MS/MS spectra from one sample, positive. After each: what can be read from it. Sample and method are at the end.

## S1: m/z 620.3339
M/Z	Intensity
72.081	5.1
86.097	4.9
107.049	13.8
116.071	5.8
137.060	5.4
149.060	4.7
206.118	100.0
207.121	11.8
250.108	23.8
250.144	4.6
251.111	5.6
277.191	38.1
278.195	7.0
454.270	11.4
Ion formula probably C35H46N3O7+. This scan alone may not settle the call. Confidence 0.71. RT 3.3 min.
Assigned peaks: 454.270: C26H36N3O4+; 277.191: C16H25N2O2+; 250.144: C14H20NO3+; 250.108: C13H16NO4+; 206.118: C12H16NO2+; 149.060: C9H9O2+; 137.060: C8H9O2+; 116.071: C5H10NO2+; 107.049: C7H7O+; 86.097: C5H12N+; 72.081: C4H10N+

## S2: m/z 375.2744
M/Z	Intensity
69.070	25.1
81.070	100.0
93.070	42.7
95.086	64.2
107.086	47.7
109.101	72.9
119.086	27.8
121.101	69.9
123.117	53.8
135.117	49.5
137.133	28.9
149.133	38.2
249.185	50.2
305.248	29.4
Low-mass fragments fit 149.133 C11H17+, 137.133 C10H17+, 135.117 C10H15+, 123.117 C9H15+, 119.086 C9H11+, 109.101 C8H13+, 107.086 C8H11+, 95.086 C7H11+, 93.070 C7H9+, 81.070 C6H9+, 69.070 C5H9+. RT 3.3 min.

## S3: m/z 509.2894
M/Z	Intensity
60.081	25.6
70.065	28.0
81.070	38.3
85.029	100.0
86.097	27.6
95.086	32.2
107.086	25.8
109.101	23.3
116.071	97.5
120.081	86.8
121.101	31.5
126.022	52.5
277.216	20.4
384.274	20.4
C23H45N2O8S+; most likely C23H44N2O8S as [M+H]+. No structure assigned. Confidence 0.75. RT 3.3 min.
Assigned peaks: 384.274: C21H38NO5+; 277.216: C18H29O2+; 126.022: C2H8NO3S+; 120.081: C8H10N+; 116.071: C5H10NO2+; 109.101: C8H13+; 107.086: C8H11+; 95.086: C7H11+; 86.097: C5H12N+; 85.029: C4H5O2+; 81.070: C6H9+; 70.065: C4H8N+; 60.081: C3H10N+
Possible structures for C23H44N2O8S [M+H]+ (probability): C[N+](C)(C)CC(CC(=O)[O-])OC(=O)CCCCCCCCCCCCC(=O)NCCS(=O)(=O)O (in silico): 19%; not listed: 81%

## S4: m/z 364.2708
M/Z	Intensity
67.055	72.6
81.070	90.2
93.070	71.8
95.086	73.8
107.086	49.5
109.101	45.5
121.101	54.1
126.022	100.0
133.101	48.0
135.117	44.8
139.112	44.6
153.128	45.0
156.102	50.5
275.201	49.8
The ion is C18H38NO6+. Confidence 1.00. RT 3.2 min.
Assigned peaks: 275.201: C18H27O2+; 156.102: C8H14NO2+; 153.128: C10H17O+; 139.112: C9H15O+; 135.117: C10H15+; 133.101: C10H13+; 109.101: C8H13+; 107.086: C8H11+; 95.086: C7H11+; 93.070: C7H9+; 81.070: C6H9+; 67.055: C5H7+

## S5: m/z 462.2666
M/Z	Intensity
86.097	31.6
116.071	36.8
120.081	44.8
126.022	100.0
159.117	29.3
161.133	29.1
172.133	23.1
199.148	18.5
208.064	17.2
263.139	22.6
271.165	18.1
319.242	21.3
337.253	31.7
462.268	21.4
Ion formula probably C26H40NO4S+. Another ion of the same compound would help confirm this. Confidence 0.84. RT 3.2 min.
Assigned peaks: 462.268: precursor; 337.253: C24H33O+; 319.242: C24H31+; 208.064: C7H14NO4S+; 199.148: C15H19+; 172.133: C9H18NO2+; 161.133: C12H17+; 159.117: C12H15+; 126.022: C2H8NO3S+; 120.081: C8H10N+; 116.071: C5H10NO2+; 86.097: C5H12N+

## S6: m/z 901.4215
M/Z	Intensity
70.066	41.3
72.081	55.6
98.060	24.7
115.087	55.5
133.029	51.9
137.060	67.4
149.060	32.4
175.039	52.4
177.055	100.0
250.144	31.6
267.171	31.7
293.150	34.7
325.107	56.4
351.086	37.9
Low-mass fragments fit 137.060 C8H9O2+, 115.087 C5H11N2O+, 98.060 C5H8NO+, 72.081 C4H10N+, 70.066 C4H8N+. Possible markers: 70.066 (proline immonium). RT 3.3 min.

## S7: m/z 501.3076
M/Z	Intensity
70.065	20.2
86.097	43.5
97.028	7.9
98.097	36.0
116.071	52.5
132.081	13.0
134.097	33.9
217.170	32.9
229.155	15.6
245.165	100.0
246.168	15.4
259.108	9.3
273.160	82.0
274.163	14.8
Ion formula probably C27H41N4O5+. This scan alone may not settle the call. Confidence 0.76. RT 3.4 min.
Assigned peaks: 273.160: C16H21N2O2+; 259.108: C14H15N2O3+; 245.165: C15H21N2O+; 229.155: C11H21N2O3+; 217.170: C14H21N2+; 134.097: C9H12N+; 132.081: C9H10N+; 116.071: C5H10NO2+; 98.097: C6H12N+; 97.028: C5H5O2+; 86.097: C5H12N+; 70.065: C4H8N+

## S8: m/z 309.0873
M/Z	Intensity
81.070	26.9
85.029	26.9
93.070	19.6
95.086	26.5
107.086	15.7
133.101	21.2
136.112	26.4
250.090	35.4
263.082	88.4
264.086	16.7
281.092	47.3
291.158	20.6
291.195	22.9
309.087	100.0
C17H13N2O4+; most likely C17H12N2O4 as [M+H]+. No structure assigned. RT 3.3 min.

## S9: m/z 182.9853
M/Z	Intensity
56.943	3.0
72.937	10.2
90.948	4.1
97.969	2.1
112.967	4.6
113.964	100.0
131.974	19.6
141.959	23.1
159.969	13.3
Reads as inorganic or metal-containing ion. Confidence 0.80. RT 3.3 min.

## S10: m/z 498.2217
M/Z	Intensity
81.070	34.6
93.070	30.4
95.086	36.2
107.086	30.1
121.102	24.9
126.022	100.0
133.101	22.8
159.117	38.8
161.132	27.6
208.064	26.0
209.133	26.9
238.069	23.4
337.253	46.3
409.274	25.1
Low-mass fragments fit 161.132 C12H17+, 159.117 C12H15+, 133.101 C10H13+, 107.086 C8H11+, 95.086 C7H11+, 93.070 C7H9+, 81.070 C6H9+. RT 3.4 min.

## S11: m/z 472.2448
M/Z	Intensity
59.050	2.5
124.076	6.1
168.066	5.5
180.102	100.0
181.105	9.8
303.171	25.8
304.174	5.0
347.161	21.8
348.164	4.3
Ion formula probably C25H34N3O6+. Another ion of the same compound would help confirm this. Confidence 0.83. RT 3.2 min.
Assigned peaks: 347.161: C18H23N2O5+; 303.171: C17H23N2O3+; 180.102: C10H14NO2+; 168.066: C8H10NO3+; 124.076: C7H10NO+

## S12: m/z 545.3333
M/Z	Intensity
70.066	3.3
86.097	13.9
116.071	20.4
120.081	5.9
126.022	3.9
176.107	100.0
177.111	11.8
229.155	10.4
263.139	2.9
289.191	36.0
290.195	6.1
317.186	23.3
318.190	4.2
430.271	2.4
C29H45N4O6+; most likely C29H44N4O6 as [M+H]+. No structure assigned. Confidence 0.79. RT 3.2 min.
Assigned peaks: 317.186: C18H25N2O3+; 289.191: C17H25N2O2+; 229.155: C11H21N2O3+; 176.107: C11H14NO+; 120.081: C8H10N+; 116.071: C5H10NO2+; 86.097: C5H12N+

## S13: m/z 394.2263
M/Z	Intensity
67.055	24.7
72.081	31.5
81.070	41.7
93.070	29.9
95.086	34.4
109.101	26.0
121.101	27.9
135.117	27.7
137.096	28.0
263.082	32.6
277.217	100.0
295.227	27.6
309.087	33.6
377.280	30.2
Ion formula probably C18H36NO6S+. Confidence 0.50. RT 3.3 min.
Assigned peaks: 295.227: C18H31O3+; 137.096: C9H13O+; 135.117: C10H15+; 109.101: C8H13+; 95.086: C7H11+; 93.070: C7H9+; 81.070: C6H9+; 72.081: C4H10N+; 67.055: C5H7+

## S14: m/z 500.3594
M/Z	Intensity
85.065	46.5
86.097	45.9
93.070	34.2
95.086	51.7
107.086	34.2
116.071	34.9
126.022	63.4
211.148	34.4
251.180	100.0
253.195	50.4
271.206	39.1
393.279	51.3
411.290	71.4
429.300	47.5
Ion formula probably C27H50NO7+. This scan alone may not settle the call. Confidence 0.72. RT 3.2 min.
Assigned peaks: 429.300: C27H41O4+; 411.290: C27H39O3+; 271.206: C19H27O+; 253.195: C19H25+; 251.180: C19H23+; 211.148: C16H19+; 107.086: C8H11+; 95.086: C7H11+; 93.070: C7H9+; 85.065: C5H9O+

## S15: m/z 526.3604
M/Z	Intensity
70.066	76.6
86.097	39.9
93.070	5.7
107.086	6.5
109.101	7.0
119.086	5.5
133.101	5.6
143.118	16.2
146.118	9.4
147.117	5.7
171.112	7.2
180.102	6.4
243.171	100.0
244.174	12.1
Ion formula probably C26H48N5O6+. This spectrum alone may not be enough to confirm it. Confidence 0.57. RT 3.4 min.
Assigned peaks: 243.171: C12H23N2O3+; 180.102: C10H14NO2+; 171.112: C8H15N2O2+; 147.117: C11H15+; 146.118: C7H16NO2+; 143.118: C7H15N2O+; 133.101: C10H13+; 119.086: C9H11+; 109.101: C8H13+; 107.086: C8H11+; 93.070: C7H9+; 86.097: C5H12N+; 70.066: C4H8N+

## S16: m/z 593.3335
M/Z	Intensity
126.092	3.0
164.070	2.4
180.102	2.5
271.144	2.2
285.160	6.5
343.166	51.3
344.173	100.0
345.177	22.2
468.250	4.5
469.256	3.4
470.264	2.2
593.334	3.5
C33H45N4O6+; most likely C33H44N4O6 as [M+H]+. No structure assigned. Confidence 0.74. RT 3.2 min.
Assigned peaks: 593.334: precursor; 468.250: C26H34N3O5+; 344.173: C19H24N2O4+•; 343.166: C19H23N2O4+; 285.160: C17H21N2O2+
Possible structures for C33H44N4O6 [M+H]+ (probability): CCC1=C(C)C(Cc2[nH]c(C=C3N=C(CC4NC(=O)C(C)C4CC)C(C)=C3CCC(=O)O)c(CCC(=O)O)c2C)NC1=O (in silico): 16%; not listed: 84%

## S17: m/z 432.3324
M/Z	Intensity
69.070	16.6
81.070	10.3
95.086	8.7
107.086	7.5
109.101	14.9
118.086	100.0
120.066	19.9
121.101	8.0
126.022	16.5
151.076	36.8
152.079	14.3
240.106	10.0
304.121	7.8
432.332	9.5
Candidate ion formulas, none certain: C23H46NO6+, score 0.50. Low-mass fragments fit 151.076 C9H11O2+, 120.066 C4H10NO3+, 118.086 C5H12NO2+, 109.101 C8H13+, 107.086 C8H11+, 95.086 C7H11+, 81.070 C6H9+, 69.070 C5H9+. RT 3.4 min.

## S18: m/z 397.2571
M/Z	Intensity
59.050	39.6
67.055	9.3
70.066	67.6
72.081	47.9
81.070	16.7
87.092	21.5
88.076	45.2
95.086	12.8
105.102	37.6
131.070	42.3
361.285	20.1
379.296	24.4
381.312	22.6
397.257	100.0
Candidate ion formulas, none certain: C18H33N6O4+, score 0.27. Low-mass fragments fit 131.070 C6H11O3+, 105.102 C4H13N2O+, 95.086 C7H11+, 88.076 C4H10NO+, 87.092 C4H11N2+, 81.070 C6H9+, 72.081 C4H10N+, 70.066 C4H8N+, 67.055 C5H7+, 59.050 C3H7O+. Possible markers: 70.066 (proline immonium). RT 3.4 min.

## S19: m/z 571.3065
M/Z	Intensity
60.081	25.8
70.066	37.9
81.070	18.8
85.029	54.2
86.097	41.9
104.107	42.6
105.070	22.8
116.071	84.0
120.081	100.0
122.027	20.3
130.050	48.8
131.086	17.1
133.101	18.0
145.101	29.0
Candidate ion formulas, none certain: C28H47N2O8S+, score 0.10. Low-mass fragments fit 145.101 C11H13+, 133.101 C10H13+, 131.086 C10H11+, 130.050 C5H8NO3+, 120.081 C8H10N+, 116.071 C5H10NO2+, 105.070 C8H9+, 104.107 C5H14NO+, 86.097 C5H12N+, 85.029 C4H5O2+, 81.070 C6H9+, 70.066 C4H8N+, 60.081 C3H10N+. Possible markers: 120.081 (phenylalanine immonium), 104.107 (choline), 85.029 (the acylcarnitine marker). RT 3.3 min.

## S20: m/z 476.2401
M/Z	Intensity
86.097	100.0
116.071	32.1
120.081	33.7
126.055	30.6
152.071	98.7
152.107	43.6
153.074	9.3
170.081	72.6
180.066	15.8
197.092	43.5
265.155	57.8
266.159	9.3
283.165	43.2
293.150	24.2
Candidate ion formulas, none certain: C24H34N3O7+, score 0.18. Low-mass fragments fit 170.081 C8H12NO3+, 152.107 C9H14NO+, 152.071 C8H10NO2+, 126.055 C6H8NO2+, 120.081 C8H10N+, 116.071 C5H10NO2+, 86.097 C5H12N+. Possible markers: 120.081 (phenylalanine immonium), 86.097 (leucine or isoleucine immonium). RT 3.4 min.

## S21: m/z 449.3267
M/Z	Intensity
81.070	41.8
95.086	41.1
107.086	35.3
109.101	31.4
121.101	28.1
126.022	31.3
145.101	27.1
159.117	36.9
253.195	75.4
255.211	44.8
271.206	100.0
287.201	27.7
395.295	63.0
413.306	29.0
Losses from the precursor: 2 H2O to 413.306, 3 H2O to 395.295. Low-mass fragments fit 159.117 C12H15+, 145.101 C11H13+, 109.101 C8H13+, 107.086 C8H11+, 95.086 C7H11+, 81.070 C6H9+. RT 3.4 min.

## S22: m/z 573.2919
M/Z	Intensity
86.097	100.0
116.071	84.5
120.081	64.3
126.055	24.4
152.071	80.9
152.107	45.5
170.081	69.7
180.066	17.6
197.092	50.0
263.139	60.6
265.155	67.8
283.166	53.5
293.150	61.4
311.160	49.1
Ion formula probably C29H41N4O8+. Another ion of the same compound would help confirm this. Confidence 0.72. RT 3.4 min.
Assigned peaks: 311.160: C15H23N2O5+; 293.150: C15H21N2O4+; 283.166: C14H23N2O4+; 265.155: C14H21N2O3+; 263.139: C14H19N2O3+; 197.092: C9H13N2O3+; 180.066: C9H10NO3+; 170.081: C8H12NO3+; 152.107: C9H14NO+; 152.071: C8H10NO2+; 126.055: C6H8NO2+; 120.081: C8H10N+; 116.071: C5H10NO2+; 86.097: C5H12N+

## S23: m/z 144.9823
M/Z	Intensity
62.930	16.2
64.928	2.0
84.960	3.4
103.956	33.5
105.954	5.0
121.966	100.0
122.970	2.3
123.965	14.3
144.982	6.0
Reads as inorganic or metal-containing ion. Confidence 0.80. RT 3.3 min.

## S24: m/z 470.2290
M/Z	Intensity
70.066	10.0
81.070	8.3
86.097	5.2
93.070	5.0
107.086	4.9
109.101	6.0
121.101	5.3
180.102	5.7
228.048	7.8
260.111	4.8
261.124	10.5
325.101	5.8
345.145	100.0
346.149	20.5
Low-mass fragments fit 109.101 C8H13+, 86.097 C5H12N+, 81.070 C6H9+, 70.066 C4H8N+. RT 3.4 min.

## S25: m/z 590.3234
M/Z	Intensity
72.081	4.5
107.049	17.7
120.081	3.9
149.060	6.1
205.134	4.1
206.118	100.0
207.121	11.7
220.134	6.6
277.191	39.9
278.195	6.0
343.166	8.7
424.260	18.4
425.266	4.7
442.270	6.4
Candidate ion formulas, none certain: C34H44N3O6+, score 0.38. Low-mass fragments fit 107.049 C7H7O+. RT 3.3 min.

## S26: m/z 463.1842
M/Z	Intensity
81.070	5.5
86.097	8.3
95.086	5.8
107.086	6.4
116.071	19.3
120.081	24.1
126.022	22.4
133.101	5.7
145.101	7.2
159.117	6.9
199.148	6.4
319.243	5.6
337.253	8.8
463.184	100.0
Tentatively Diferuloyl putrescine, COc1cc(C=CC(=O)NCCCCNC(=O)C=Cc2ccc(O)c(OC)c2)ccc1O or a related isomer (C24H28N2O6, [M+Na]+). Another ion of the same compound would help confirm this. Confidence 0.65. RT 3.2 min.
Assigned peaks: 463.184: precursor; 199.148: C15H19+; 159.117: C12H15+; 145.101: C11H13+; 133.101: C10H13+; 120.081: C8H10N+; 116.071: C5H10NO2+; 107.086: C8H11+; 95.086: C7H11+; 86.097: C5H12N+; 81.070: C6H9+

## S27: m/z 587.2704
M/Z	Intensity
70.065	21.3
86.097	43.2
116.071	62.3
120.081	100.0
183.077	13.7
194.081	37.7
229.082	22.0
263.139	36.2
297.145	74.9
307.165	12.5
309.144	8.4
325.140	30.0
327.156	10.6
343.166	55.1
Low-mass fragments fit 120.081 C8H10N+, 116.071 C5H10NO2+, 86.097 C5H12N+, 70.065 C4H8N+. Possible markers: 120.081 (phenylalanine immonium), 86.097 (leucine or isoleucine immonium), 70.065 (proline immonium). RT 3.2 min.

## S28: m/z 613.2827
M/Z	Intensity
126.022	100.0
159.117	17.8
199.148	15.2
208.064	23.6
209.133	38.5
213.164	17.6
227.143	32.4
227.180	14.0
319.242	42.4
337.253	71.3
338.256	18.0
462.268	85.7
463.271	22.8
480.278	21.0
Tentatively 3-Sulfocholyltaurine, CC(CCC(=O)NCCS(=O)(=O)O)C1CCC2C3C(O)CC4CC(OS(=O)(=O)O)CCC4(C)C3CC(O)C12C or a related isomer (C26H45NO10S2, [M+NH4]+). Confidence 0.52. RT 3.3 min.
Assigned peaks: 227.180: C17H23+; 227.143: C16H19O+; 213.164: C16H21+; 208.064: C7H14NO4S+; 199.148: C15H19+; 159.117: C12H15+; 126.022: C2H8NO3S+
Possible structures for C26H45NO10S2 [M+NH4]+ (probability): 3-Sulfocholyltaurine, CC(CCC(=O)NCCS(=O)(=O)O)C1CCC2C3C(O)CC4CC(OS(=O)(=O)O)CCC4(C)C3CC(O)C12C: 36%; CC(CCC(=O)NCCS(=O)(=O)O)C1CCC2C3C(OS(=O)(=O)O)CC4CC(O)CCC4(C)C3CC(O)C12C: 10%; not listed: 54%

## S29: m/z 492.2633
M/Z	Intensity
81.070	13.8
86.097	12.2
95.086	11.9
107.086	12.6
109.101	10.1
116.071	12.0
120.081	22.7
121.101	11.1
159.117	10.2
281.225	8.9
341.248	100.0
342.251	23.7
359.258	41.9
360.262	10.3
Ion formula probably C23H42NO8S+. RT 3.4 min.

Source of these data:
Source: Mus musculus
Mass spectrometer: Q Exactive
Material: feces
Method: C18 positive mode DDA Q Exactive
Dataset: Maternal Infant Mouse Antibiotics
Keywords: antibiotics, milk
